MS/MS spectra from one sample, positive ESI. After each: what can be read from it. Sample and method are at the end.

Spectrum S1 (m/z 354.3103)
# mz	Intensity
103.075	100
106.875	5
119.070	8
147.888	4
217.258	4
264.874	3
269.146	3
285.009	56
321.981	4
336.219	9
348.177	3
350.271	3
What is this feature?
Reads as siloxane background ion. This scan alone may not settle the call. Confidence 0.93. Eluted at 534 s.

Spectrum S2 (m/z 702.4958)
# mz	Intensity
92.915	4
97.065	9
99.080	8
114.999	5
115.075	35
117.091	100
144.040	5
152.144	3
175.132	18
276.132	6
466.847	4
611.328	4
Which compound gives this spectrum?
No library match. Formula: undetermined. Fragments with one fitting formula: 117.091 C6H13O2+, 115.075 C6H11O2+, 97.065 C6H9O+. Eluted at 645 s.

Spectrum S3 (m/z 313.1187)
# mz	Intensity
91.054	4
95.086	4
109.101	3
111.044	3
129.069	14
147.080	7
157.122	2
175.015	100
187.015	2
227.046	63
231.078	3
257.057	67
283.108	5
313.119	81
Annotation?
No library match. Ranked ion formulas (unconfirmed): C15H22O5P+ 0.68; C20H18NaO2+ 0.10. Top candidate: [M+H]+ of C15H21O5P. Assuming C15H22O5P+: fragment formulas: 283.108 C14H20O4P+, 257.057 C11H14O5P+, 227.046 C10H12O4P+, 175.015 C6H8O4P+, 147.080 C10H11O+, 129.069 C10H9+, 95.086 C7H11+. Neutral losses: C4H8 to 257.057. Eluted at 628 s.

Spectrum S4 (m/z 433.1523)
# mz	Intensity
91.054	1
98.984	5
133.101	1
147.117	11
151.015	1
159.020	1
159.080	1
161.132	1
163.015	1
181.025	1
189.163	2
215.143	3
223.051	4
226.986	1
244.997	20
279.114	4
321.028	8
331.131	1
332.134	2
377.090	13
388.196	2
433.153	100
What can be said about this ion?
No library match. Ranked ion formulas (unconfirmed): C19H31O7P2+ 0.21. Neutral losses: C4H8 to 377.090. Fragments with one fitting formula: 161.132 C12H17+, 147.117 C11H15+. Eluted at 555 s.

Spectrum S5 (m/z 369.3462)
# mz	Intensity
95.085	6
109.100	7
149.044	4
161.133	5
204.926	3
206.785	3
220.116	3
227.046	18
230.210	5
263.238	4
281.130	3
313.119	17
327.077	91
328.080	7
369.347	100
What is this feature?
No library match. Formula: undetermined. Fragments with one fitting formula: 161.133 C12H17+, 109.100 C8H13+, 95.085 C7H11+. Eluted at 666 s.

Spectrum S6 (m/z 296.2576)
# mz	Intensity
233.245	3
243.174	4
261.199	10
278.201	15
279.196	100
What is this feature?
Composition C18H34NO2+; not identified further. This scan alone may not settle the call. Much of the strong signal is not assigned to this ion. Eluted at 527 s.

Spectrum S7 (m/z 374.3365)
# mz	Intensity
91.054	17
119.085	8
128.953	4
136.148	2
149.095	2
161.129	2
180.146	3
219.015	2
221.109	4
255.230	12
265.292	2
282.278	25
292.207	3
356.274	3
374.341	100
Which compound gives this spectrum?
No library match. Ranked ion formulas (unconfirmed): C20H44N3O3+ 0.10. Fragments with one fitting formula: 119.085 C9H11+, 91.054 C7H7+. Possible markers: 91.054 (benzyl or tropylium). Eluted at 599 s.

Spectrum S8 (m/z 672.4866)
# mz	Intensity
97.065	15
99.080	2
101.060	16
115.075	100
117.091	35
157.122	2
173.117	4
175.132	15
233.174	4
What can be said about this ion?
Ion C33H70NO12+, likely [M+NH4]+ of C33H66O12; structure open. Confidence 0.84. Eluted at 556 s.
Peak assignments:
  97.065 C6H9O+
  101.060 C5H9O2+
  115.075 C6H11O2+
  117.091 C6H13O2+
  175.132 C9H19O3+
  233.174 C12H25O4+
Ranked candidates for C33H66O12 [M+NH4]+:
  CC(O)COC(C)COC(C)COC(C)COC(C)COC(C)COC(C)COC(C)COC(C)COC(C)COCC1CO1 (in silico) (13%)
  none of these (87%)

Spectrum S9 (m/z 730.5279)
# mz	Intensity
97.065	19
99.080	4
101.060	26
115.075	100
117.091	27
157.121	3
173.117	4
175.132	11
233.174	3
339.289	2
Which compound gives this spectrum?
Ion C36H76NO13+, likely [M+NH4]+ of C36H72O13; structure open. Confidence 0.76. Eluted at 623 s.
Peak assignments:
  97.065 C6H9O+
  101.060 C5H9O2+
  115.075 C6H11O2+
  117.091 C6H13O2+
  175.132 C9H19O3+
Ranked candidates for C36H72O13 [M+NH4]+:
  CC(O)COC(C)COC(C)COC(C)COC(C)COC(C)COC(C)COC(C)COC(C)COC(C)COC(C)COCC1CO1 (in silico) (11%)
  none of these (89%)

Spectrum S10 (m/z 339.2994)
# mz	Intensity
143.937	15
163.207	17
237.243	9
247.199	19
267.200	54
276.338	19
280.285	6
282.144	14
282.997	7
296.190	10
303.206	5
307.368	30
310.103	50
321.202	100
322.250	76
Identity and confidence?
Best ion formula, uncertain: C20H39N2O2+. This scan alone may not settle the call. Much of the strong signal is not assigned to this ion. Eluted at 626 s.

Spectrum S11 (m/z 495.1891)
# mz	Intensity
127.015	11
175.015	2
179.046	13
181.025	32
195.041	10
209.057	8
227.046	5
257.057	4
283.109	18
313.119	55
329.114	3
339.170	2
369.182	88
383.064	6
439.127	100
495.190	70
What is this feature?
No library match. Ranked ion formulas (unconfirmed): C21H37O9P2+ 0.81. Top candidate: [M+H]+ of C21H36O9P2. Assuming C21H37O9P2+: peaks explained: 439.127 C17H29O9P2+, 383.064 C13H21O9P2+, 369.182 C19H30O5P+, 313.119 C15H22O5P+, 283.109 C14H20O4P+, 227.046 C10H12O4P+, 209.057 C7H14O5P+, 195.041 C6H12O5P+, 181.025 C5H10O5P+, 179.046 C6H12O4P+, 127.015 C2H8O4P+. Neutral losses: C4H8 to 439.127. Eluted at 550 s.

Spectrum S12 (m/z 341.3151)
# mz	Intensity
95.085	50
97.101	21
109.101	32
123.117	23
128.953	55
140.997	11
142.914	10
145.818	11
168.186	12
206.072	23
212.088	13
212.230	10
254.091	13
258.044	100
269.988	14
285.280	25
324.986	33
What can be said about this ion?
Best ion formula, uncertain: C20H41N2O2+. This ion alone may not settle the call. Eluted at 563 s.

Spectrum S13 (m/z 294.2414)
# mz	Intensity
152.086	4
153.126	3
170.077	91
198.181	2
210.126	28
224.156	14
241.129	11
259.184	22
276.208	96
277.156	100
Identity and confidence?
Composition C18H32NO2+; not identified further. This scan alone may not settle the call. Much of the strong signal is not assigned to this ion. Eluted at 673 s.

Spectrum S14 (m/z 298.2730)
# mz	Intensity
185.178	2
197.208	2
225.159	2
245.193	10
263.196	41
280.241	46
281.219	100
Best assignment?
Composition C18H36NO2+; not identified further. This scan alone may not settle the call. Much of the strong signal is not assigned to this ion. Eluted at 537 s.

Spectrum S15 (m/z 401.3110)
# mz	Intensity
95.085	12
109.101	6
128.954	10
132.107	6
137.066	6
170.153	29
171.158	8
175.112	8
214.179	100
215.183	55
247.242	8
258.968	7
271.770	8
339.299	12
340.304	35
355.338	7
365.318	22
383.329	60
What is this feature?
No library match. Formula: undetermined. Fragments with one fitting formula: 109.101 C8H13+, 95.085 C7H11+. Eluted at 549 s.

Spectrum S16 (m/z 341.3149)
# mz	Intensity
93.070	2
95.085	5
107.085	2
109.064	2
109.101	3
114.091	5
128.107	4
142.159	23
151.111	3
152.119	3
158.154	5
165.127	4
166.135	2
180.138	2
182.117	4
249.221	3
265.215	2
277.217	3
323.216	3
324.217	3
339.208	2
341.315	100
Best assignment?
Best ion formula, uncertain: C20H41N2O2+. Confidence 0.53. Eluted at 625 s.
Peak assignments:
  93.070 C7H9+
  95.085 C7H11+
  107.085 C8H11+
  109.064 C7H9O+
  109.101 C8H13+
  114.091 C6H12NO+
  128.107 C7H14NO+
  142.159 C9H20N+
  151.111 C10H15O+
  158.154 C9H20NO+
  165.127 C11H17O+
  180.138 C11H18NO+
  182.117 C10H16NO2+
  249.221 C17H29O+ loss of C3H12N2O
  341.315 C20H41N2O2+ (precursor)

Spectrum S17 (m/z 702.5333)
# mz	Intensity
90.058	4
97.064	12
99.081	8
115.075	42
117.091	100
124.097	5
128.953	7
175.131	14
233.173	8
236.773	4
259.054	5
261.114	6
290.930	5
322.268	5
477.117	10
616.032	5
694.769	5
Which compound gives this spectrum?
Ion C35H76NO12+, likely [M+NH4]+ of C35H72O12; structure open. Confidence 0.75. Eluted at 559 s.
Peak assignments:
  97.064 C6H9O+
  99.081 C6H11O+
  115.075 C6H11O2+
  117.091 C6H13O2+
  233.173 C12H25O4+

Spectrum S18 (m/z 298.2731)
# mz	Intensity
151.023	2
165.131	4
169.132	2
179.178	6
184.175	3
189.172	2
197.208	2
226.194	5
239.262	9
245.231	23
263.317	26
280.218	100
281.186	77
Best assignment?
Best ion formula, uncertain: C18H36NO2+. Much of the strong signal is not assigned to this ion. Eluted at 666 s.

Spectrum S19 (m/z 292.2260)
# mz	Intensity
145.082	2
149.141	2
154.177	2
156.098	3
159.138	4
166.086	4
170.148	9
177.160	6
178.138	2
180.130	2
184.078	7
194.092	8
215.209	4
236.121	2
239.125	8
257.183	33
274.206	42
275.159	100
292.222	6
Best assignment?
Best ion formula, uncertain: C18H30NO2+. Much of the strong signal is not assigned to this ion. Eluted at 558 s.

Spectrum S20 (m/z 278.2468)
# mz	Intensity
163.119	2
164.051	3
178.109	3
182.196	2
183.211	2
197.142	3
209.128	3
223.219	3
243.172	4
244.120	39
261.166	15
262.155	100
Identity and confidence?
Composition C18H32NO+; not identified further. This scan alone may not settle the call. Much of the strong signal is not assigned to this ion. Eluted at 626 s.

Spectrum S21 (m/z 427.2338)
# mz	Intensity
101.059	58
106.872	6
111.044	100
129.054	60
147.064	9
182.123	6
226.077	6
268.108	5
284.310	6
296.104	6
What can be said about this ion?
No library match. Formula: undetermined. Fragments with one fitting formula: 129.054 C6H9O3+, 111.044 C6H7O2+, 101.059 C5H9O2+. Eluted at 605 s.

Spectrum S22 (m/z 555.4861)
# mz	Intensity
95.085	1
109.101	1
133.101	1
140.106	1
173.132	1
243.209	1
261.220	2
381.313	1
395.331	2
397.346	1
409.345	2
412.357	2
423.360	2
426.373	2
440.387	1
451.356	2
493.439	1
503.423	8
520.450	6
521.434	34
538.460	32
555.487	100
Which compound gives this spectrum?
Best ion formula, uncertain: C36H63N2O2+. This scan alone may not settle the call. Eluted at 618 s.

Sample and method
Source: Mus musculus
Mass spectrometer: LTQ Orbitrap Velos
Strain: C57BL/6J
Method: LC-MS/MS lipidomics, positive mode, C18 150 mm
Time: 6 days
Material: brain cortex
Extract: MPLEx chloroform/methanol, lipid phase
Treatment: West Nile virus E218A mutant
Title: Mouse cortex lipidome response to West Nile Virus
